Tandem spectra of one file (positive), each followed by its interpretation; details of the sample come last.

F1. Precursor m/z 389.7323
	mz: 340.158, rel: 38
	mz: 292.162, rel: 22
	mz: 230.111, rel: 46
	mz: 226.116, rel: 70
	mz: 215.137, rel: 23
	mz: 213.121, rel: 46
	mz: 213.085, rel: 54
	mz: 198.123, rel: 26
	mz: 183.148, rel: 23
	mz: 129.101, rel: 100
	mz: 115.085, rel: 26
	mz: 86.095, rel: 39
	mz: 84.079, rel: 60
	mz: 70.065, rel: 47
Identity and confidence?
Low-mass fragments fit 86.095 C5H12N+, 70.065 C4H8N+. Commonly read as 86.095 (leucine or isoleucine immonium), 70.065 (proline immonium), though other structures fit. Elutes at 3.7 min.

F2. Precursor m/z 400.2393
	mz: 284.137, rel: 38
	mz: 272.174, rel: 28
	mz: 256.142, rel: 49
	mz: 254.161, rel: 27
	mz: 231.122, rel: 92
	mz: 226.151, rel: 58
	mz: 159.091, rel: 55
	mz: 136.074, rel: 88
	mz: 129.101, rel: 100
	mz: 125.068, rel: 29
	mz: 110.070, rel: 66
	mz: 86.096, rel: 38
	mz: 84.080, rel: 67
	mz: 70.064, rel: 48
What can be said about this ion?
Low-mass fragments fit 159.091 C10H11N2+, 110.070 C5H8N3+, 86.096 C5H12N+, 84.080 C5H10N+. Commonly read as 159.091 (tryptophan immonium), 110.070 (histidine immonium), 86.096 (leucine or isoleucine immonium), though other structures fit. Elutes at 3.7 min.

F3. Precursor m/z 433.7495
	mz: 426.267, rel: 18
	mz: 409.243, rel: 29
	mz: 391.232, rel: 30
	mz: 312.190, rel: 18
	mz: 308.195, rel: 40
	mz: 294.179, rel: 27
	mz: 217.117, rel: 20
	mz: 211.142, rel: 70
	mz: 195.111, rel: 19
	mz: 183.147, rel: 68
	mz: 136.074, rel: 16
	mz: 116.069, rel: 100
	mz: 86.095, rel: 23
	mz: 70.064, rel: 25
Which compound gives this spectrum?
Low-mass fragments fit 70.064 C4H8N+. Commonly read as 70.064 (proline immonium), though other structures fit. Elutes at 3.7 min.

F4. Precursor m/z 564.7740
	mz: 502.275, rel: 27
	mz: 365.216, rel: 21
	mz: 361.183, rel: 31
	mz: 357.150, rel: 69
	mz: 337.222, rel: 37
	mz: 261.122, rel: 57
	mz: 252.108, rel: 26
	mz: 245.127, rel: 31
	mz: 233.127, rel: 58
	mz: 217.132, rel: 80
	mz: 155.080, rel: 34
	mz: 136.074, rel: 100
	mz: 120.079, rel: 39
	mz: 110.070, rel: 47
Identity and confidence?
Low-mass fragments fit 110.070 C5H8N3+. Commonly read as 110.070 (histidine immonium), though other structures fit. Elutes at 3.8 min.

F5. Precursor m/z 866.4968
	mz: 866.496, rel: 100, id: C40H68N9O12+ (precursor)
	mz: 754.416, rel: 12
	mz: 753.413, rel: 29, id: C39H57N6O9+
	mz: 752.435, rel: 11
	mz: 751.432, rel: 25
	mz: 656.359, rel: 7
	mz: 650.386, rel: 12
	mz: 638.347, rel: 8
	mz: 522.327, rel: 7
	mz: 421.279, rel: 7
	mz: 409.242, rel: 6
	mz: 308.195, rel: 12, id: C16H26N3O3+
	mz: 211.143, rel: 15, id: C11H19N2O2+
	mz: 183.148, rel: 9, id: C10H19N2O+
Annotation?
[M+H]+ of C40H67N9O12; a weak lead is CCC(C)C(N)C(=O)N1CCCC1C(=O)N1CCCC1C(=O)NC(CC(C)C)C(=O)NC(C(=O)NC(CCC(N)=O)C(=O)NC(C(=O)N1CCCC1C(=O)O)C(C)O)C(C)O or something close to it. Likely class: Polypeptides. (p = 0.50). Elutes at 3.8 min.
Candidates for C40H67N9O12 [M+H]+, with the chance of each: 0.10 CCC(C)C(N)C(=O)N1CCCC1C(=O)N1CCCC1C(=O)NC(CC(C)C)C(=O)NC(C(=O)NC(CCC(N)=O)C(=O)NC(C(=O)N1CCCC1C(=O)O)C(C)O)C(C)O; 0.90 other

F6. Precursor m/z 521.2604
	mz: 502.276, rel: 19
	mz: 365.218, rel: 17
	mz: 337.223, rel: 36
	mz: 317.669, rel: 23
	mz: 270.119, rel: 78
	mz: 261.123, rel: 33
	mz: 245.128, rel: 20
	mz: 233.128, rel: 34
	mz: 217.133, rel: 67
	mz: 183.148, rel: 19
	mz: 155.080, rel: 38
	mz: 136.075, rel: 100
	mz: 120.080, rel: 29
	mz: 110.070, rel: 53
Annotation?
Low-mass fragments fit 155.080 C7H11N2O2+, 136.075 C8H10NO+, 120.080 C8H10N+, 110.070 C5H8N3+. Commonly read as 136.075 (tyrosine immonium), 120.080 (phenylalanine immonium), 110.070 (histidine immonium), though other structures fit. Elutes at 3.8 min.

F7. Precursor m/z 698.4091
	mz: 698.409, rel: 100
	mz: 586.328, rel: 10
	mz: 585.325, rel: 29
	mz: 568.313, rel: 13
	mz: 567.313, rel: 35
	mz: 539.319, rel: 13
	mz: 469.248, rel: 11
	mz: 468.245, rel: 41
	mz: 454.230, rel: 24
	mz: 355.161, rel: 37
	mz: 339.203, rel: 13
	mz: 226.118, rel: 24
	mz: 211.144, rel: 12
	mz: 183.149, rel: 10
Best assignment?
Not annotated. Elutes at 3.8 min.

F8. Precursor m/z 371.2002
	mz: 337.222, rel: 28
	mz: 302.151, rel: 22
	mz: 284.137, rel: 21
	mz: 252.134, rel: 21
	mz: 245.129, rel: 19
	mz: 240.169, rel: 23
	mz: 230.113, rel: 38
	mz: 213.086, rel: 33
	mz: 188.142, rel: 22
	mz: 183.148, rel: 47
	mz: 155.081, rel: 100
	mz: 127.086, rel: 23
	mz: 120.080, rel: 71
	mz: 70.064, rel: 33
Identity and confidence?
Low-mass fragments fit 127.086 C6H11N2O+, 120.080 C8H10N+, 70.064 C4H8N+. Commonly read as 120.080 (phenylalanine immonium), 70.064 (proline immonium), though other structures fit. Elutes at 3.9 min.

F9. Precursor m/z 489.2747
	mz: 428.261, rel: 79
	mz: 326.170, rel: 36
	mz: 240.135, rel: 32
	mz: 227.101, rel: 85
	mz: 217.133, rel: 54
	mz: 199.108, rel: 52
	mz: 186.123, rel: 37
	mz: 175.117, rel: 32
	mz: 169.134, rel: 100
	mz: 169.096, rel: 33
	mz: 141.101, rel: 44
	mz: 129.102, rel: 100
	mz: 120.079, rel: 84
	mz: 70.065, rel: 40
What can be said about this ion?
Low-mass fragments fit 169.096 C8H13N2O2+, 141.101 C7H13N2O+, 120.079 C8H10N+, 70.065 C4H8N+. Commonly read as 120.079 (phenylalanine immonium), 70.065 (proline immonium), though other structures fit. Elutes at 3.9 min.

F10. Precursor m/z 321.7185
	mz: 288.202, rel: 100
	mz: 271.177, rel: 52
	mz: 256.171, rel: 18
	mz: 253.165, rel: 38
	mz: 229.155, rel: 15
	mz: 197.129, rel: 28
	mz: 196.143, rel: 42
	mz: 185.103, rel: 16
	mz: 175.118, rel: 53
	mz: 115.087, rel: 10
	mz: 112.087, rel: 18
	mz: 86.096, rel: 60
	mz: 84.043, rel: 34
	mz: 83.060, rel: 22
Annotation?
Low-mass fragments fit 86.096 C5H12N+, 84.043 C4H6NO+, 83.060 C4H7N2+. Commonly read as 86.096 (leucine or isoleucine immonium), 84.043 (glutamate or glutamine fragment), though other structures fit. Elutes at 3.9 min.

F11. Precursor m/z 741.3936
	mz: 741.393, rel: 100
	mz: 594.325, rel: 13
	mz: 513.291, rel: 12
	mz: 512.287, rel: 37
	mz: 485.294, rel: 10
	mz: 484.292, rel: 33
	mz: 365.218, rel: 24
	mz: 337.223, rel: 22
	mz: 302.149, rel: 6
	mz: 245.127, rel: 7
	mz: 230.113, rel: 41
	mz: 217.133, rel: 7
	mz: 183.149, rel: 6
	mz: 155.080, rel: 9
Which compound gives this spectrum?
Candidate ion formulas, none certain: C40H57N2O11+ (score 0.23, explains 97%); C32H61N4O13S+ (score 0.08, explains 97%). Low-mass fragments fit 155.080 C7H11N2O2+. Elutes at 3.9 min.

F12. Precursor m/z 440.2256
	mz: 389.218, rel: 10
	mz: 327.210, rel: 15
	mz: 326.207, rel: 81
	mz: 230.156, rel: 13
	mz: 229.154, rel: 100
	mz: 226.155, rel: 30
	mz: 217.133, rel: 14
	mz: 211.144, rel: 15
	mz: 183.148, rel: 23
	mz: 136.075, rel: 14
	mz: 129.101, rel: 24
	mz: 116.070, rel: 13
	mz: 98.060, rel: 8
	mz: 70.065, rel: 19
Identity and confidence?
Low-mass fragments fit 136.075 C8H10NO+, 116.070 C5H10NO2+, 98.060 C5H8NO+, 70.065 C4H8N+. Commonly read as 70.065 (proline immonium), though other structures fit. Elutes at 3.9 min.

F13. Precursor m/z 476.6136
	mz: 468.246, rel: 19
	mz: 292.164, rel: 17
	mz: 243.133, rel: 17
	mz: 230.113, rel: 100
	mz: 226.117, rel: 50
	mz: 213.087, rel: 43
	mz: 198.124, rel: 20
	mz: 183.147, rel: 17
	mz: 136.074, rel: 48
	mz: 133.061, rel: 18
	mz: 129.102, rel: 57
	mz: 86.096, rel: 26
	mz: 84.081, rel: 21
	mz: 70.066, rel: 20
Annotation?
Low-mass fragments fit 86.096 C5H12N+, 84.081 C5H10N+. Commonly read as 86.096 (leucine or isoleucine immonium), 84.081 (lysine or pipecolate immonium), though other structures fit. Elutes at 3.9 min.

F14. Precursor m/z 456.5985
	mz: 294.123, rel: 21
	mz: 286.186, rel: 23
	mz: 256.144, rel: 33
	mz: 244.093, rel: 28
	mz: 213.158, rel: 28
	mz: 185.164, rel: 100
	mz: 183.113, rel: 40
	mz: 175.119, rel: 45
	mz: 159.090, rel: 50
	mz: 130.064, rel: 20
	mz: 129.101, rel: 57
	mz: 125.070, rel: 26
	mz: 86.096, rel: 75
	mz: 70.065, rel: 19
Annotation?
Low-mass fragments fit 159.090 C10H11N2+, 130.064 C9H8N+, 86.096 C5H12N+, 70.065 C4H8N+. Commonly read as 159.090 (tryptophan immonium), 130.064 (indole methylene), 86.096 (leucine or isoleucine immonium), though other structures fit. Elutes at 3.9 min.

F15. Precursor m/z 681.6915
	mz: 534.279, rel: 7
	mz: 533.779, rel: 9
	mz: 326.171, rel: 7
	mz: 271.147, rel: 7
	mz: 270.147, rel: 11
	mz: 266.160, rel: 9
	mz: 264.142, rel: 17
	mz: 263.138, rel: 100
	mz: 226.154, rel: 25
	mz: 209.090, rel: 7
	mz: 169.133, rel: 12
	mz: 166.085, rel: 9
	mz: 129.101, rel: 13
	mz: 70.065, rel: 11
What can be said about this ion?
Low-mass fragments fit 169.133 C9H17N2O+, 70.065 C4H8N+. Elutes at 4.0 min.

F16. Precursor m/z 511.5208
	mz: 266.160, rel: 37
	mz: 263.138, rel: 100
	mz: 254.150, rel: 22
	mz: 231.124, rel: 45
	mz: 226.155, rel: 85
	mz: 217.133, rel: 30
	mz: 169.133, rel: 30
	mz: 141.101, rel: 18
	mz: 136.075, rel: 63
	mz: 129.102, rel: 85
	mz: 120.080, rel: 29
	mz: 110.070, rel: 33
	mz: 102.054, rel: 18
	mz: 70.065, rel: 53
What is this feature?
Low-mass fragments fit 169.133 C9H17N2O+, 141.101 C7H13N2O+, 136.075 C8H10NO+, 120.080 C8H10N+, 110.070 C5H8N3+, 102.054 C4H8NO2+, 70.065 C4H8N+. Commonly read as 136.075 (tyrosine immonium), 120.080 (phenylalanine immonium), 110.070 (histidine immonium), though other structures fit. Elutes at 4.0 min.

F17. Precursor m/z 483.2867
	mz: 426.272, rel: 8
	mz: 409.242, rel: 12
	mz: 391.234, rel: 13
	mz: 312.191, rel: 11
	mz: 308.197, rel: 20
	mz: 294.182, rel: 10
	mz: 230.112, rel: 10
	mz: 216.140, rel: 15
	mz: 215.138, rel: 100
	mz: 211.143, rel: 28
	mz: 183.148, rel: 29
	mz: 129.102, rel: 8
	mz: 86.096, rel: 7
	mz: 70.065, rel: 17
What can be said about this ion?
Candidate ion formulas, none certain: C25H43N2O5S+ (score 0.15, explains 85%). Low-mass fragments fit 86.096 C5H12N+, 70.065 C4H8N+. Commonly read as 70.065 (proline immonium), though other structures fit. Elutes at 4.0 min.

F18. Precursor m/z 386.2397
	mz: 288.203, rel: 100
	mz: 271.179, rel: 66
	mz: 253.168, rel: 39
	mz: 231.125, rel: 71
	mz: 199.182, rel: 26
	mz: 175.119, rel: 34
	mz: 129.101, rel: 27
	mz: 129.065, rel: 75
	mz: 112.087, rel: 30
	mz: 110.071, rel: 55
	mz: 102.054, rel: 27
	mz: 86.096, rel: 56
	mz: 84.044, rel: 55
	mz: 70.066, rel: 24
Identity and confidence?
Low-mass fragments fit 129.065 C5H9N2O2+, 110.071 C5H8N3+, 102.054 C4H8NO2+, 86.096 C5H12N+, 84.044 C4H6NO+. Commonly read as 110.071 (histidine immonium), 86.096 (leucine or isoleucine immonium), 84.044 (glutamate or glutamine fragment), though other structures fit. Elutes at 4.0 min.

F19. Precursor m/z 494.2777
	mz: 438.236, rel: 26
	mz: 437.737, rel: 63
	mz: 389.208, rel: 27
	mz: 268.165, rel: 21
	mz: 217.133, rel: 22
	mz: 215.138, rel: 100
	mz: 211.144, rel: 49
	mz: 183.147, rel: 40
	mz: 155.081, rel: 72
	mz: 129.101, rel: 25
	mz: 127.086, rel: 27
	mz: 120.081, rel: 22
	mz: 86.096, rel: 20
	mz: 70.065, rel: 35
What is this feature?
Low-mass fragments fit 155.081 C7H11N2O2+, 127.086 C6H11N2O+, 86.096 C5H12N+, 70.065 C4H8N+. Commonly read as 86.096 (leucine or isoleucine immonium), 70.065 (proline immonium), though other structures fit. Elutes at 4.0 min.

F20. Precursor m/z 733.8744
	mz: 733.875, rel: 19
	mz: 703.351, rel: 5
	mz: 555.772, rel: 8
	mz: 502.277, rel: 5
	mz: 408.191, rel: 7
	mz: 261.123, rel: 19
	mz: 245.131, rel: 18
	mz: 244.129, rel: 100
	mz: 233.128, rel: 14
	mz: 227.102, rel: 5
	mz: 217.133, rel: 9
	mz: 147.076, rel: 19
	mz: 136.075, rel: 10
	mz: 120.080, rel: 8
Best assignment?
Low-mass fragments fit 147.076 C5H11N2O3+, 136.075 C8H10NO+, 120.080 C8H10N+. Elutes at 4.0 min.

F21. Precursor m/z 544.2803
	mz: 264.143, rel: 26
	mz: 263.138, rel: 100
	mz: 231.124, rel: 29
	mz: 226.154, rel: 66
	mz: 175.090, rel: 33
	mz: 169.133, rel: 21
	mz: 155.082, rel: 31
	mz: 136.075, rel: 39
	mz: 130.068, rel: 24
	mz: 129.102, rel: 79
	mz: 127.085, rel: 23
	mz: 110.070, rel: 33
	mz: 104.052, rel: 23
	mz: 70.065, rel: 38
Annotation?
Low-mass fragments fit 169.133 C9H17N2O+, 136.075 C8H10NO+, 110.070 C5H8N3+, 70.065 C4H8N+. Commonly read as 136.075 (tyrosine immonium), 110.070 (histidine immonium), 70.065 (proline immonium), though other structures fit. Elutes at 4.0 min.

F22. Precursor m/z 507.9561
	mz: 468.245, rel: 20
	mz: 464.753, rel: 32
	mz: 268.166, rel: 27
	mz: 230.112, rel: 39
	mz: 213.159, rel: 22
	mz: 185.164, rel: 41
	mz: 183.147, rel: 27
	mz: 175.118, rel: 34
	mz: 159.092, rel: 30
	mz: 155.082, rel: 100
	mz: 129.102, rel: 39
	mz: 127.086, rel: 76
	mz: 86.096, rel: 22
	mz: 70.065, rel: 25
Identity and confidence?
Low-mass fragments fit 127.086 C6H11N2O+, 86.096 C5H12N+, 70.065 C4H8N+. Commonly read as 86.096 (leucine or isoleucine immonium), 70.065 (proline immonium), though other structures fit. Elutes at 4.1 min.

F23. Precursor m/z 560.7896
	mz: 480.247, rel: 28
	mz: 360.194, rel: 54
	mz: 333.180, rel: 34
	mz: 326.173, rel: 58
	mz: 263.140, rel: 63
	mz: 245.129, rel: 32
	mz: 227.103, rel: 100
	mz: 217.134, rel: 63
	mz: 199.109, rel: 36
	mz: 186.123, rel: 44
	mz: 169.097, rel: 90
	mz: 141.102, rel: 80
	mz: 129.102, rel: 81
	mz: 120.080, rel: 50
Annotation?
Low-mass fragments fit 120.080 C8H10N+. Commonly read as 120.080 (phenylalanine immonium), though other structures fit. Elutes at 4.1 min.

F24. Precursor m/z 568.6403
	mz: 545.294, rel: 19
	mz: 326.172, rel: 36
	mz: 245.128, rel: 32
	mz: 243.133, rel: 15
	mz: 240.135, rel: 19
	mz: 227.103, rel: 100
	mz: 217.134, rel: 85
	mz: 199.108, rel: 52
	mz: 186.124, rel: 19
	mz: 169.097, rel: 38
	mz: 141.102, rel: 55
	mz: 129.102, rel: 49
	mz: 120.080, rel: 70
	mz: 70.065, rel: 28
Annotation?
Low-mass fragments fit 120.080 C8H10N+, 70.065 C4H8N+. Commonly read as 120.080 (phenylalanine immonium), 70.065 (proline immonium), though other structures fit. Elutes at 4.1 min.

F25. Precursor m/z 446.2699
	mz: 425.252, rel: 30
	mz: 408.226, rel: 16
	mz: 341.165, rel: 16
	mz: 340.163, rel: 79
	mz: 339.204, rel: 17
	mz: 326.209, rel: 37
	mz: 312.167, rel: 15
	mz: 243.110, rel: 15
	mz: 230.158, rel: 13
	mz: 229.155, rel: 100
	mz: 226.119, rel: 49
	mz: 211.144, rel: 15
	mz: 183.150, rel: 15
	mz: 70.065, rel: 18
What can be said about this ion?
Low-mass fragments fit 70.065 C4H8N+. Commonly read as 70.065 (proline immonium), though other structures fit. Elutes at 4.1 min.

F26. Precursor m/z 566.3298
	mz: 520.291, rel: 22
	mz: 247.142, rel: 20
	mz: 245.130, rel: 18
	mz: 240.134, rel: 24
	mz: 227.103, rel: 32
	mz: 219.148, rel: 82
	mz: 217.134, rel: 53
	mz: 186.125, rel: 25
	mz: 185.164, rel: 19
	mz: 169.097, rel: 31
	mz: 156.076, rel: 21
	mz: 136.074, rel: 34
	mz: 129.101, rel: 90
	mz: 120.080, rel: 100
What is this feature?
Low-mass fragments fit 169.097 C8H13N2O2+, 120.080 C8H10N+. Commonly read as 120.080 (phenylalanine immonium), though other structures fit. Elutes at 4.3 min.

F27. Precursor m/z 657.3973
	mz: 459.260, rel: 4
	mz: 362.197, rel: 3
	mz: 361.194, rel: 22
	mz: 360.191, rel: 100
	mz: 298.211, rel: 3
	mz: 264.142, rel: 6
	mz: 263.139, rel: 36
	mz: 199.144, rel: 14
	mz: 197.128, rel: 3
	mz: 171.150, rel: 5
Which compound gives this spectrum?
Likely CC(C)C(N)C(=O)NC(C(=O)NC(C(=O)N1CCCC1C(=O)N1CCCC1C(=O)NC(Cc1ccccc1)C(=O)O)C(C)C)C(C)C or a close isomer (C34H52N6O7, [M+H]+). (p = 0.72). Elutes at 4.3 min.
Candidates for C34H52N6O7 [M+H]+, with the chance of each: 0.72 CC(C)C(N)C(=O)NC(C(=O)NC(C(=O)N1CCCC1C(=O)N1CCCC1C(=O)NC(Cc1ccccc1)C(=O)O)C(C)C)C(C)C; 0.28 other

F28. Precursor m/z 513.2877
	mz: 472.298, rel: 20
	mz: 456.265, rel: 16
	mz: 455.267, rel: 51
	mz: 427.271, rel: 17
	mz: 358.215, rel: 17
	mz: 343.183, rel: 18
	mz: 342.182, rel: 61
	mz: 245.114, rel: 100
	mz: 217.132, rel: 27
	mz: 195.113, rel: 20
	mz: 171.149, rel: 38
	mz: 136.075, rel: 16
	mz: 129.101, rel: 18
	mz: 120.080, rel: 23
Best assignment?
Low-mass fragments fit 171.149 C9H19N2O+, 136.075 C8H10NO+, 120.080 C8H10N+. Commonly read as 136.075 (tyrosine immonium), 120.080 (phenylalanine immonium), though other structures fit. Elutes at 4.3 min.

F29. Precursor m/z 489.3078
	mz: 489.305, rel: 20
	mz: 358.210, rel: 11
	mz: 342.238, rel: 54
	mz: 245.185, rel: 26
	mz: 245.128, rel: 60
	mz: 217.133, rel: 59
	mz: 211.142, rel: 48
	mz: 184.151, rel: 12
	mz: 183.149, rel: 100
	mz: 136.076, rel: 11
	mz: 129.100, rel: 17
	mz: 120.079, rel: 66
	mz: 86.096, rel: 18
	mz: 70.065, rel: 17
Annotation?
Low-mass fragments fit 120.079 C8H10N+, 86.096 C5H12N+. Commonly read as 120.079 (phenylalanine immonium), 86.096 (leucine or isoleucine immonium), though other structures fit. Elutes at 4.4 min.

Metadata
Source given for the study: food metagenome
Mass spectrometer: maXis
Preparation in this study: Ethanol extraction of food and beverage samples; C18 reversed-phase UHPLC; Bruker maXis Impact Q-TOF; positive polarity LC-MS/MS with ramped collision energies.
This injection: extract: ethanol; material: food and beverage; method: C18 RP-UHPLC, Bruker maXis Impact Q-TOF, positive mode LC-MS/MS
Title: Global Foodomics dataset 3500
Keywords: food
